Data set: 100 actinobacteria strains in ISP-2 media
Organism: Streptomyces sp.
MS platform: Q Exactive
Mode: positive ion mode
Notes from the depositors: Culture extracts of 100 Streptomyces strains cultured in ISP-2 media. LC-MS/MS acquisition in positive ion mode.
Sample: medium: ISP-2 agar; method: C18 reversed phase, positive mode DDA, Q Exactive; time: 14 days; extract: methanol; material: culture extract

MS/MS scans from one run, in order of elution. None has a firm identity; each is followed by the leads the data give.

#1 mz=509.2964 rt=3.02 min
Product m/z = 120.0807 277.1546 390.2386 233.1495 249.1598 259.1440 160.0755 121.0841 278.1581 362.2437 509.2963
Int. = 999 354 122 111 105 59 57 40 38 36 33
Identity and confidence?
Small ions: 120.0807 C8H10N+. Often a marker: 120.0807 (phenylalanine immonium); isomers are possible. Ranked ion formulas (unconfirmed): C25H41N4O7+ (score 0.12, explains 95%). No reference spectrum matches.

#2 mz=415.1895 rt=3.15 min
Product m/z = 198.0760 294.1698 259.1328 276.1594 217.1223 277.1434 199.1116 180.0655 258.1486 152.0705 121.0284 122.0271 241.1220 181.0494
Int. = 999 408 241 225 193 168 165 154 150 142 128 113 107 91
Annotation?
Ion C19H31N2O6S+, likely [M+H]+ of C19H30N2O6S; structure open.
Peak assignments: m/z 121.0284 C7H5O2+; m/z 122.0271 C3H8NO2S+; m/z 152.0705 C8H10NO2+; m/z 180.0655 C9H10NO3+; m/z 181.0494 C9H9O4+; m/z 198.0760 C9H12NO4+; m/z 199.1116 C14H15O+; m/z 217.1223 C14H17O2+; m/z 258.1486 C16H20NO2+; m/z 259.1328 C16H19O3+; m/z 276.1594 C16H22NO3+; m/z 277.1434 C16H21O4+; m/z 294.1698 C16H24NO4+

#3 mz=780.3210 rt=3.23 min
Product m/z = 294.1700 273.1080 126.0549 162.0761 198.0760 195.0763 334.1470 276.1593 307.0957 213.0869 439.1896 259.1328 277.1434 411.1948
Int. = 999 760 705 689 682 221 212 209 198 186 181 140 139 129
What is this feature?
No confident formula. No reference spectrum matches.

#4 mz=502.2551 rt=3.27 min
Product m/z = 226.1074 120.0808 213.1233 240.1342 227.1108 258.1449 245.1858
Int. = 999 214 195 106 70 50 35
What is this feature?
Ion formula probably C26H36N3O7+. This ion alone may not settle the call.
Peak assignments: m/z 120.0808 C8H10N+; m/z 213.1233 C10H17N2O3+; m/z 226.1074 C11H16NO4+; m/z 240.1342 C11H18N3O3+; m/z 258.1449 C11H20N3O4+

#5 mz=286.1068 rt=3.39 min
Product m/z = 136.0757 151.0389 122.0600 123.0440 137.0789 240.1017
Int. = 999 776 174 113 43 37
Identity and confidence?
[M+H]+ of C16H15NO4; best candidate, uncertain: 2-(4-hydroxyphenyl)-2-[(2-phenylacetyl)amino]acetic acid, O=C(Cc1ccccc1)NC(C(=O)O)c1ccc(O)cc1.
Candidates for C16H15NO4 [M+H]+, with the chance of each: 2-(4-hydroxyphenyl)-2-[(2-phenylacetyl)amino]acetic acid, O=C(Cc1ccccc1)NC(C(=O)O)c1ccc(O)cc1, p=55%; other, p=45%
Peak assignments: m/z 122.0600 C7H8NO+; m/z 123.0440 C7H7O2+; m/z 136.0757 C8H10NO+; m/z 151.0389 C8H7O3+

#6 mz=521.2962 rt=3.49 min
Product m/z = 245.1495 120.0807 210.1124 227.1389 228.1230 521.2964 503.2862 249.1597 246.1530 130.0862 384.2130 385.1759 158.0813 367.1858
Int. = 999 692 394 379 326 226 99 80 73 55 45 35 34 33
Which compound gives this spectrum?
Ion C26H41N4O7+, likely [M+H]+ of C26H40N4O7; structure open.
Peak assignments: m/z 120.0807 C8H10N+; m/z 130.0862 C6H12NO2+; m/z 210.1124 C11H16NO3+; m/z 227.1389 C11H19N2O3+; m/z 228.1230 C11H18NO4+; m/z 245.1495 C11H21N2O4+; m/z 249.1597 C14H21N2O2+; m/z 384.2130 C18H30N3O6+; m/z 503.2862 C26H39N4O6+; m/z 521.2964 C26H41N4O7+ precursor

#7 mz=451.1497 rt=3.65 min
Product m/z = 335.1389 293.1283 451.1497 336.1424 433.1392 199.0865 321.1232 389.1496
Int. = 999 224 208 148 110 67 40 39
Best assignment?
Ion formula probably C24H23N2O7+.
Peak assignments: m/z 199.0865 C12H11N2O+; m/z 293.1283 C18H17N2O2+; m/z 335.1389 C20H19N2O3+; m/z 433.1392 C24H21N2O6+; m/z 451.1497 C24H23N2O7+ precursor

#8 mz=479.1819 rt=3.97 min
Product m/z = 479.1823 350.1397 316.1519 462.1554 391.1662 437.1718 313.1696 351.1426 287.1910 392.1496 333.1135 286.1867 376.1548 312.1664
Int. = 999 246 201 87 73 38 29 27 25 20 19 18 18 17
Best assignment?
Ion formula probably C21H32N2NaO7S+.
Peak assignments: m/z 316.1519 C16H23NNaO4+; m/z 333.1135 C16H22NaO4S+; m/z 350.1397 C16H25NNaO4S+; m/z 376.1548 C18H27NNaO4S+; m/z 391.1662 C18H28N2NaO4S+; m/z 392.1496 C18H27NNaO5S+; m/z 437.1718 C19H30N2NaO6S+; m/z 462.1554 C21H29NNaO7S+; m/z 479.1823 C21H32N2NaO7S+ precursor

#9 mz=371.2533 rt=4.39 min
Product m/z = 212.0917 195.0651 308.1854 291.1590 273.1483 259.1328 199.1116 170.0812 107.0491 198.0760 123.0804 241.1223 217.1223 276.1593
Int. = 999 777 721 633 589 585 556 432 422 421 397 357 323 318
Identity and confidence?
No confident formula. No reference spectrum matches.

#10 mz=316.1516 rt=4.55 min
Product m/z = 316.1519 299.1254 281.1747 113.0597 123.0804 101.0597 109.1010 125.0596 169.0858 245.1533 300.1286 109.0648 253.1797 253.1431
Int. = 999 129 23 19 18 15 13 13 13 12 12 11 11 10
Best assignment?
Ion formula probably C16H23NNaO4+.
Peak assignments: m/z 101.0597 C5H9O2+; m/z 109.0648 C7H9O+; m/z 109.1010 C8H13+; m/z 113.0597 C6H9O2+; m/z 125.0596 C7H9O2+; m/z 169.0858 C9H13O3+; m/z 245.1533 C16H21O2+; m/z 253.1431 C14H21O4+; m/z 299.1254 C16H20NaO4+; m/z 316.1519 C16H23NNaO4+ precursor

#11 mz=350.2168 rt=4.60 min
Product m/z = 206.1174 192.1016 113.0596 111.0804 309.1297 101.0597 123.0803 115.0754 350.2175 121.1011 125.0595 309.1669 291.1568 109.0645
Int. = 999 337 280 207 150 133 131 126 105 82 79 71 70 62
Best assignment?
Composition C16H32NO7+; not identified further. This scan alone may not settle the call.
Peak assignments: m/z 101.0597 C5H9O2+; m/z 109.0645 C7H9O+; m/z 111.0804 C7H11O+; m/z 113.0596 C6H9O2+; m/z 115.0754 C6H11O2+; m/z 121.1011 C9H13+; m/z 125.0595 C7H9O2+; m/z 192.1016 C11H14NO2+; m/z 350.2175 C16H32NO7+ precursor

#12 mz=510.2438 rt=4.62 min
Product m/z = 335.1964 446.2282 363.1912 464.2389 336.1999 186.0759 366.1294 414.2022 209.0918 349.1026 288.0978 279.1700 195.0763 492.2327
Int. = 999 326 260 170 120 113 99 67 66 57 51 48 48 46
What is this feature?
Ion C24H36N3O9+, likely [M+H]+ of C24H35N3O9; structure open.
Peak assignments: m/z 186.0759 C8H12NO4+; m/z 195.0763 C9H11N2O3+; m/z 209.0918 C10H13N2O3+; m/z 279.1700 C15H23N2O3+; m/z 288.0978 C14H14N3O4+; m/z 335.1964 C18H27N2O4+; m/z 349.1026 C16H17N2O7+; m/z 363.1912 C19H27N2O5+; m/z 366.1294 C16H20N3O7+; m/z 414.2022 C22H28N3O5+; m/z 446.2282 C23H32N3O6+; m/z 464.2389 C23H34N3O7+; m/z 492.2327 C24H34N3O8+

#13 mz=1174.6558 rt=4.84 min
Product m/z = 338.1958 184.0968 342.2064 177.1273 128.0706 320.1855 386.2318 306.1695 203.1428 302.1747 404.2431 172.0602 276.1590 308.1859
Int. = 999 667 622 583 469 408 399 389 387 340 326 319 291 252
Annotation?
No confident formula. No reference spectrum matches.

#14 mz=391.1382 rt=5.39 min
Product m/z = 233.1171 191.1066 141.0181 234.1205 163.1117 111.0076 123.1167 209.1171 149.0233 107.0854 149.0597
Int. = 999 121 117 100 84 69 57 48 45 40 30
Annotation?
Ion C20H23O8+, likely [M+H]+ of C20H22O8; structure open.
Peak assignments: m/z 111.0076 C5H3O3+; m/z 123.1167 C9H15+; m/z 141.0181 C6H5O4+; m/z 149.0233 C8H5O3+; m/z 163.1117 C11H15O+; m/z 191.1066 C12H15O2+; m/z 209.1171 C12H17O3+; m/z 233.1171 C14H17O3+

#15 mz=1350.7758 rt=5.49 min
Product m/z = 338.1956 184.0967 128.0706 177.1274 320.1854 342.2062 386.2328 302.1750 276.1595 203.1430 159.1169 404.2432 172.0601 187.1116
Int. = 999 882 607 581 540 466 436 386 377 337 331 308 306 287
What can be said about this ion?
Small ions: 159.1169 C12H15+. No confident formula. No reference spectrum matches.
